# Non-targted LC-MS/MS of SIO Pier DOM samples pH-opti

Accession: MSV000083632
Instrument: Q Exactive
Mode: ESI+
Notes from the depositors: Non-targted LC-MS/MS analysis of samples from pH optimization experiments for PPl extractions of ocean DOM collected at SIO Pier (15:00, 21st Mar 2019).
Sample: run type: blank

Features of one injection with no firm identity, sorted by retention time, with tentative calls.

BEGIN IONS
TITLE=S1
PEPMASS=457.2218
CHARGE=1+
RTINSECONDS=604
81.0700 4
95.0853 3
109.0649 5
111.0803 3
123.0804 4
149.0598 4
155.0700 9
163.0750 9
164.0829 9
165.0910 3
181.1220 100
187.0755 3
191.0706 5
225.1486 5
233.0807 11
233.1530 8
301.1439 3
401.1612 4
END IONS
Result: Ion formula probably C26H33O7+. Estimated probability 0.54.
Peaks:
  233.1530 C15H21O2+
  233.0807 C13H13O4+
  225.1486 C13H21O3+
  191.0706 C11H11O3+
  181.1220 C11H17O2+
  163.0750 C10H11O2+
  155.0700 C8H11O3+
  149.0598 C9H9O2+
  109.0649 C7H9O+

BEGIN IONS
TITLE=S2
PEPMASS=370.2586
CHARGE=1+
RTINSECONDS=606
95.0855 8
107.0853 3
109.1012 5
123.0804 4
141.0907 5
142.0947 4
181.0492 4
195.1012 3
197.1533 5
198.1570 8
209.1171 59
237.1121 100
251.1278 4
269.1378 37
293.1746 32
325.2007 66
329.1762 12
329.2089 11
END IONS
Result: Ion formula probably C20H36NO5+. Estimated probability 0.58.
Peaks:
  325.2007 C18H29O5+ (loss of C2H7N)
  293.1746 C17H25O4+ (loss of C3H11NO)
  269.1378 C14H21O5+ (loss of C6H15N)
  209.1171 C12H17O3+ (loss of C8H19NO2)
  197.1533 C12H21O2+ (loss of C8H15NO3)
  141.0907 C8H13O2+
  109.1012 C8H13+
  95.0855 C7H11+

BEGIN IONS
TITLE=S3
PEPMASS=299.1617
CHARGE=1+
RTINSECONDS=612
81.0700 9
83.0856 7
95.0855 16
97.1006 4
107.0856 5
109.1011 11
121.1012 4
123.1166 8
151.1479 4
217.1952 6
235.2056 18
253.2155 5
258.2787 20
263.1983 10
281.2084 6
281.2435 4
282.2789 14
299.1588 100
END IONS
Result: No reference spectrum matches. No formula scored well. Small ions: 151.1479 C11H19+, 123.1166 C9H15+, 121.1012 C9H13+, 109.1011 C8H13+, 107.0856 C8H11+, 95.0855 C7H11+, 83.0856 C6H11+, 81.0700 C6H9+.

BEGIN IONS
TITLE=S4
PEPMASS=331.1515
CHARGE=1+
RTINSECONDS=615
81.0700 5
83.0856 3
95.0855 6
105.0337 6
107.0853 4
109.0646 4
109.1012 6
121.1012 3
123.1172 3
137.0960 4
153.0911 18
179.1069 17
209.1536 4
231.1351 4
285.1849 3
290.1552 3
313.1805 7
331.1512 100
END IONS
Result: Likely formula C17H24O5 ([M+Na]+, ion C17H24NaO5+). Another ion of the same compound would help confirm this. Estimated probability 0.80.
Peaks:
  331.1512 C17H24NaO5+ (precursor)
  231.1351 C13H20NaO2+ (loss of C4H4O3)
  209.1536 C13H21O2+ (loss of C4H3NaO3)
  179.1069 C11H15O2+ (loss of C6H9NaO3)
  153.0911 C9H13O2+ (loss of C8H11NaO3)
  137.0960 C9H13O+ (loss of C8H11NaO4)
  123.1172 C9H15+
  121.1012 C9H13+
  109.1012 C8H13+
  109.0646 C7H9O+
  107.0853 C8H11+
  105.0337 C7H5O+
  95.0855 C7H11+
  83.0856 C6H11+
  81.0700 C6H9+

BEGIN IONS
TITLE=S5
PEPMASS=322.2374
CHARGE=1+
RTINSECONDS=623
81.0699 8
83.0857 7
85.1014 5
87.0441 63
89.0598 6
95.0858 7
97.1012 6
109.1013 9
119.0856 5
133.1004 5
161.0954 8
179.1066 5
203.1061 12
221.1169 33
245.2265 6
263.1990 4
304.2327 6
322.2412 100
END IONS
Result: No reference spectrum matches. Candidate ion formulas, none certain: C19H32NO3+ (score 0.79, explains 70%). If right, neutral C19H31NO3, [M+H]+. Under C19H32NO3+: main product ions: 245.2265 C18H29+, 221.1169 C13H17O3+, 179.1066 C11H15O2+, 161.0954 C11H13O+, 133.1004 C10H13+, 119.0856 C9H11+, 109.1013 C8H13+, 97.1012 C7H13+, 95.0858 C7H11+, 87.0441 C4H7O2+, 85.1014 C6H13+, 83.0857 C6H11+, 81.0699 C6H9+.

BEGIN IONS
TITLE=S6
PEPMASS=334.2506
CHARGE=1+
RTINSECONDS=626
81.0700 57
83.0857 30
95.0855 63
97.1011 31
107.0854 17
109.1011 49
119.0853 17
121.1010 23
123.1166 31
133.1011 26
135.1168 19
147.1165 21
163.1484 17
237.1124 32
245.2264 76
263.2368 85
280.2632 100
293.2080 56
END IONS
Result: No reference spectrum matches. No formula scored well. Small ions: 163.1484 C12H19+, 147.1165 C11H15+, 135.1168 C10H15+, 133.1011 C10H13+, 123.1166 C9H15+, 121.1010 C9H13+, 119.0853 C9H11+, 109.1011 C8H13+, 107.0854 C8H11+, 97.1011 C7H13+, 95.0855 C7H11+, 83.0857 C6H11+, 81.0700 C6H9+.

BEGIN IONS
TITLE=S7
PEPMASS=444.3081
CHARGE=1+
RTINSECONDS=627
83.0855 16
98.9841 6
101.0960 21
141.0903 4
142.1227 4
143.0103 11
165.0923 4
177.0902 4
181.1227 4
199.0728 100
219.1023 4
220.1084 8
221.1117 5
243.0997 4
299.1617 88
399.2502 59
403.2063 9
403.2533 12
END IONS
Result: Likely formula C20H43O7P ([M+NH4]+, ion C20H47NO7P+). Estimated probability 0.82.
Candidates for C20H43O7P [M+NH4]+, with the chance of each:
  CCCCCCOCCOP(=O)(OCCOCCCC)OCCOCCCC (in silico), p=0.10
  other, p=0.90
Peaks:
  399.2502 C18H40O7P+ (loss of C2H7N)
  299.1617 C12H28O6P+ (loss of C8H19NO)
  199.0728 C6H16O5P+
  143.0103 C2H8O5P+
  101.0960 C6H13O+
  98.9841 H4O4P+
  83.0855 C6H11+

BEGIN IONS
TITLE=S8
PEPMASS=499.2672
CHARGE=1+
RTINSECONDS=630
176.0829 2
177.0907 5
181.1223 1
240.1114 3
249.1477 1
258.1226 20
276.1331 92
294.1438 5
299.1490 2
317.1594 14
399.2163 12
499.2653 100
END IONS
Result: Ion formula probably C27H40NaO7+. Another ion of the same compound would help confirm this. Estimated probability 0.73.
Peaks:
  499.2653 C27H40NaO7+ (precursor)
  399.2163 C24H31O5+ (loss of C3H9NaO2)
  317.1594 C15H25O7+ (loss of C12H15Na)
  276.1331 C14H21NaO4+•
  258.1226 C14H19NaO3+•
  177.0907 C11H13O2+

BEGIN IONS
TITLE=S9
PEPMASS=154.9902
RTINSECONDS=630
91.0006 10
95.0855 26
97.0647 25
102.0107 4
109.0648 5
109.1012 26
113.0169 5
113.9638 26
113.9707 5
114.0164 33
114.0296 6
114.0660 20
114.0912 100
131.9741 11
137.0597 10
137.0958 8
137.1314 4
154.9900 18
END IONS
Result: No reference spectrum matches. No formula scored well.

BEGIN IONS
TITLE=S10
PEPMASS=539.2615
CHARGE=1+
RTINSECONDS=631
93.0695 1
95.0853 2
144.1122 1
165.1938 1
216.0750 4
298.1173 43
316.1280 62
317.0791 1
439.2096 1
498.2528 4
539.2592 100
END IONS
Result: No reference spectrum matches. Candidate ion formulas, none certain: C29H40NaO8+ (score 0.52, explains 78%); C24H44O11P+ (score 0.40, explains 78%). If right, neutral C29H40O8, [M+Na]+.

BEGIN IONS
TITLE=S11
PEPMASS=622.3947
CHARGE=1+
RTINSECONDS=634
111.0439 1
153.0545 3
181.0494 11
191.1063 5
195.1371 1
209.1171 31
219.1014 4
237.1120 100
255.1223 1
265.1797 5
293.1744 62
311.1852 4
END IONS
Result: Ion formula probably C34H56NO9+. Estimated probability 0.55.
Peaks:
  311.1852 C17H27O5+
  293.1744 C17H25O4+
  265.1797 C16H25O3+
  237.1120 C13H17O4+
  219.1014 C13H15O3+
  209.1171 C12H17O3+
  191.1063 C12H15O2+
  181.0494 C9H9O4+

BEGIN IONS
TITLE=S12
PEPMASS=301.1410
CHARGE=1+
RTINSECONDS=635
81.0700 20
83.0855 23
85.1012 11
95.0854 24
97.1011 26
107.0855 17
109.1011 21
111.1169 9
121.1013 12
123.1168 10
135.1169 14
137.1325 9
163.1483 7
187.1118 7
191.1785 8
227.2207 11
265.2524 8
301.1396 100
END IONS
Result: Likely formula C16H22O4 ([M+Na]+, ion C16H22NaO4+). A better scan would help confirm this. Estimated probability 0.89.
Peaks:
  301.1396 C16H22NaO4+ (precursor)
  187.1118 C13H15O+ (loss of C3H7NaO3)
  163.1483 C12H19+ (loss of C4H3NaO4)
  137.1325 C10H17+ (loss of C6H5NaO4)
  135.1169 C10H15+ (loss of C6H7NaO4)
  123.1168 C9H15+ (loss of C7H7NaO4)
  121.1013 C9H13+ (loss of C7H9NaO4)
  111.1169 C8H15+ (loss of C8H7NaO4)
  109.1011 C8H13+ (loss of C8H9NaO4)
  107.0855 C8H11+ (loss of C8H11NaO4)
  97.1011 C7H13+
  95.0854 C7H11+
  85.1012 C6H13+
  83.0855 C6H11+
  81.0700 C6H9+

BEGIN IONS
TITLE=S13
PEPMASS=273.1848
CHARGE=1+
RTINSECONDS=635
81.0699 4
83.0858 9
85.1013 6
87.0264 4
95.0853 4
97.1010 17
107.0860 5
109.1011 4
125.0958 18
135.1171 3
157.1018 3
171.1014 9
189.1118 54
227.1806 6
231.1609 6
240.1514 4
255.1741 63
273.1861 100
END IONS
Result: [M+H]+ of C18H24O2; a weak lead is Galaxolidone, CC1COC(=O)c2cc3c(cc21)C(C)(C)C(C)C3(C)C or something close to it. Estimated probability 0.70.
Candidates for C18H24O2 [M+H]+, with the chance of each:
  Galaxolidone, CC1COC(=O)c2cc3c(cc21)C(C)(C)C(C)C3(C)C, p=0.38
  CC(=O)c1cc2c(cc1C(C)=O)C(C)(C)CCC2(C)C, p=0.04
  other, p=0.58
Peaks:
  273.1861 C18H25O2+ (precursor)
  255.1741 C18H23O+ (loss of H2O)
  157.1018 C12H13+ (loss of C6H12O2)
  135.1171 C10H15+ (loss of C8H10O2)
  125.0958 C8H13O+ (loss of C10H12O)
  109.1011 C8H13+ (loss of C10H12O2)
  107.0860 C8H11+ (loss of C10H14O2)
  97.1010 C7H13+ (loss of C11H12O2)
  95.0853 C7H11+ (loss of C11H14O2)
  85.1013 C6H13+ (loss of C12H12O2)
  83.0858 C6H11+ (loss of C12H14O2)
  81.0699 C6H9+ (loss of C12H16O2)

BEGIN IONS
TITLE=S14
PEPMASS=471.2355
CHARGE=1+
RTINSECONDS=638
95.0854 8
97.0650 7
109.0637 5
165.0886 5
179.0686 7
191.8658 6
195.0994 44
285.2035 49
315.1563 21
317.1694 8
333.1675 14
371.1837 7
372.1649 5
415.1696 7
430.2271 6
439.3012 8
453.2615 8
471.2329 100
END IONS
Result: Likely formula C25H36O7 ([M+Na]+, ion C25H36NaO7+). Another ion of the same compound would help confirm this. Estimated probability 0.79.
Peaks:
  471.2329 C25H36NaO7+ (precursor)
  371.1837 C20H28NaO5+ (loss of C5H8O2)
  333.1675 C17H26NaO5+ (loss of C8H10O2)
  315.1563 C17H24NaO4+ (loss of C8H12O3)
  285.2035 C14H30NaO4+ (loss of C11H6O3)
  195.0994 C9H16NaO3+
  179.0686 C8H12NaO3+
  165.0886 C8H14NaO2+
  109.0637 C7H9O+
  97.0650 C6H9O+
  95.0854 C7H11+

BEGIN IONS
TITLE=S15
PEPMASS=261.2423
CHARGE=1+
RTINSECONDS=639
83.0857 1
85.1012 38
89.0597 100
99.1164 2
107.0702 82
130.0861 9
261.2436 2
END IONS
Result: [M+H]+ of C15H32O3; probably 2-(2-undecoxyethoxy)ethanol, CCCCCCCCCCCOCCOCCO or a near isomer. Class: Organooxygen compounds. Estimated probability 0.72.
Candidates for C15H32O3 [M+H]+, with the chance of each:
  2-(2-undecoxyethoxy)ethanol, CCCCCCCCCCCOCCOCCO, p=0.72
  other, p=0.28
Peaks:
  261.2436 C15H33O3+ (precursor)
  107.0702 C4H11O3+ (loss of C11H22)
  85.1012 C6H13+ (loss of C9H20O3)

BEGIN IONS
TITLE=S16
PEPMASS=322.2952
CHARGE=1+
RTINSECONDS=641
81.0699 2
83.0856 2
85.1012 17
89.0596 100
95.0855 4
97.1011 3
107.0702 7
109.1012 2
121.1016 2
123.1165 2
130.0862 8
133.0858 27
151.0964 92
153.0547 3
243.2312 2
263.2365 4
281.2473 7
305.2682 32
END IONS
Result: [M+NH4]+ of C17H36O4; a weak lead is 2-[2-(2-undecoxyethoxy)ethoxy]ethanol, CCCCCCCCCCCOCCOCCOCCO or something close to it. Class: Organooxygen compounds. Estimated probability 0.69.
Candidates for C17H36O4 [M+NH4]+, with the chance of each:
  2-[2-(2-undecoxyethoxy)ethoxy]ethanol, CCCCCCCCCCCOCCOCCOCCO, p=0.69
  2-[2-[2-(9-methyldecoxy)ethoxy]ethoxy]ethanol, CC(C)CCCCCCCCOCCOCCOCCO, p=0.07
  other, p=0.24
Peaks:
  305.2682 C17H37O4+ (loss of NH3)
  151.0964 C6H15O4+ (loss of C11H25N)
  107.0702 C4H11O3+
  85.1012 C6H13+

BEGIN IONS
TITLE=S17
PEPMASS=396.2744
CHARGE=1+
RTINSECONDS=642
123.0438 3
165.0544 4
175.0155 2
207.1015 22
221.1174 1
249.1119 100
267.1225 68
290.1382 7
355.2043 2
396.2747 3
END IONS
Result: Ion formula probably C22H38NO5+. Much of the strong signal is not assigned to this ion.

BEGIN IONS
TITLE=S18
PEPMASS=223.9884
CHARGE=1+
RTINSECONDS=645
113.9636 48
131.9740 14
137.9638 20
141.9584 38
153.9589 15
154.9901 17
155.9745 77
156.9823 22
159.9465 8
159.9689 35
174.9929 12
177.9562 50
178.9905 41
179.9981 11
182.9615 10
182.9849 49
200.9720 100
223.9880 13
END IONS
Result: Reads as inorganic or metal-containing ion. Estimated probability 0.80.

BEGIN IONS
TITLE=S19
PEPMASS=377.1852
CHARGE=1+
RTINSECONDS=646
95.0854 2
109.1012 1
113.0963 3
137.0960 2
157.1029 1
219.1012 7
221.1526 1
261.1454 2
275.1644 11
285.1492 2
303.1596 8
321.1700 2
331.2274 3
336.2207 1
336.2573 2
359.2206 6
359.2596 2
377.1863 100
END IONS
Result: The ion is C19H31NaO4P+. Another ion of the same compound would help confirm this.

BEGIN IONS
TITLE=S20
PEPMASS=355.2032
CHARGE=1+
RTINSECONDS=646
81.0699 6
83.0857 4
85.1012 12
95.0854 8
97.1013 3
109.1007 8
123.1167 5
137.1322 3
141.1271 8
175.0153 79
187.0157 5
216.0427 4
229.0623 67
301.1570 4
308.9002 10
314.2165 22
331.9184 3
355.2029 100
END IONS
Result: Likely formula C19H31O4P ([M+H]+, ion C19H32O4P+). Class: Organic phosphoric acids and derivatives. Estimated probability 0.88.
Peaks:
  355.2029 C19H32O4P+ (precursor)
  301.1570 C15H26O4P+ (loss of C4H6)
  229.0623 C10H14O4P+ (loss of C9H18)
  187.0157 C7H8O4P+ (loss of C12H24)
  175.0153 C6H8O4P+ (loss of C13H24)
  141.1271 C9H17O+
  137.1322 C10H17+
  123.1167 C9H15+
  109.1007 C8H13+
  95.0854 C7H11+
  85.1012 C6H13+
  83.0857 C6H11+
  81.0699 C6H9+

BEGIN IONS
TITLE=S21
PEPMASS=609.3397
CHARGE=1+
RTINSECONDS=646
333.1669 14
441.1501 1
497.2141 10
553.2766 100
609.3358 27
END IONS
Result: Ion formula probably C34H50NaO8+. Estimated probability 0.62.
Peaks:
  609.3358 C34H50NaO8+ (precursor)
  553.2766 C30H42NaO8+ (loss of C4H8)
  497.2141 C26H34NaO8+ (loss of C8H16)
  333.1669 C17H26NaO5+

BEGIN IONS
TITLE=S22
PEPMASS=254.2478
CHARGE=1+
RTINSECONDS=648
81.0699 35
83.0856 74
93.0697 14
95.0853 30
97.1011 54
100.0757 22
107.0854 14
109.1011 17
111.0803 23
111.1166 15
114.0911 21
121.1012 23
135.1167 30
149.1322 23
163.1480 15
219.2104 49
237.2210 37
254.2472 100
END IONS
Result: Likely formula C16H31NO ([M+H]+, ion C16H32NO+). Class: Fatty Acyls. Estimated probability 0.74.
Peaks:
  254.2472 C16H32NO+ (precursor)
  237.2210 C16H29O+ (loss of NH3)
  219.2104 C16H27+ (loss of H2O + NH3)
  135.1167 C10H15+ (loss of C6H17NO)
  121.1012 C9H13+ (loss of C7H19NO)
  114.0911 C6H12NO+ (loss of C10H20)
  111.1166 C8H15+ (loss of C8H17NO)
  111.0803 C7H11O+ (loss of C9H21N)
  109.1011 C8H13+ (loss of C8H19NO)
  107.0854 C8H11+ (loss of C8H21NO)
  100.0757 C5H10NO+ (loss of C11H22)
  97.1011 C7H13+ (loss of C9H19NO)
  95.0853 C7H11+ (loss of C9H21NO)
  93.0697 C7H9+ (loss of C9H23NO)
  83.0856 C6H11+ (loss of C10H21NO)
  81.0699 C6H9+ (loss of C10H23NO)

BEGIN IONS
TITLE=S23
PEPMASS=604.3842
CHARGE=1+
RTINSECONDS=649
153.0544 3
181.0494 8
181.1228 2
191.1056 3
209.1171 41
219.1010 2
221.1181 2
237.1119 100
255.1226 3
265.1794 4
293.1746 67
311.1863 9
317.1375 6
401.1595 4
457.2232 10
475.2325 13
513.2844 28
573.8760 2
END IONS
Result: Likely formula C34H50O8 ([M+NH4]+, ion C34H54NO8+). Estimated probability 0.88.
Peaks:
  475.2325 C26H35O8+ (loss of C8H19N)
  317.1375 C18H21O5+
  293.1746 C17H25O4+
  237.1119 C13H17O4+
  209.1171 C12H17O3+
  181.0494 C9H9O4+

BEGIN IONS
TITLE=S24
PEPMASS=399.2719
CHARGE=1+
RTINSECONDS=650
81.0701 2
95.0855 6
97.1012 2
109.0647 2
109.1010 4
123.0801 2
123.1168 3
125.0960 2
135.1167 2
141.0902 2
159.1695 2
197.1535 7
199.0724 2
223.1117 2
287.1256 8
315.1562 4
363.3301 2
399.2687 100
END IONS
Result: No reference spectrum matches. No formula scored well. Small ions: 135.1167 C10H15+, 125.0960 C8H13O+, 123.1168 C9H15+, 109.1010 C8H13+, 109.0647 C7H9O+, 97.1012 C7H13+, 95.0855 C7H11+, 81.0701 C6H9+.

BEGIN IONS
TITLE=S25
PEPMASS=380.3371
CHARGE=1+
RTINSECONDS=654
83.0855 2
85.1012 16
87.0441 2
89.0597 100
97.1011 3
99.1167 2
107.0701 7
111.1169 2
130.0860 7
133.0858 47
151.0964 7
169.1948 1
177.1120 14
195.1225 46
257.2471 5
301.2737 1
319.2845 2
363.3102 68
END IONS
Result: [M+NH4]+ of C20H42O5; probably 3,6,9,12-Tetraoxatetracosan-1-ol, CCCCCCCCCCCCOCCOCCOCCOCCO or a near isomer. Class: Organooxygen compounds. Estimated probability 0.83.
Candidates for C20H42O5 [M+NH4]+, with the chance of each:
  3,6,9,12-Tetraoxatetracosan-1-ol, CCCCCCCCCCCCOCCOCCOCCOCCO, p=0.83
  2-[2-[2-[2-(3-methylundecoxy)ethoxy]ethoxy]ethoxy]ethanol, CCCCCCCCC(C)CCOCCOCCOCCOCCO, p=0.06
  other, p=0.11
Peaks:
  363.3102 C20H43O5+ (loss of NH3)
  195.1225 C8H19O5+ (loss of C12H27N)
  151.0964 C6H15O4+
  107.0701 C4H11O3+
  85.1012 C6H13+
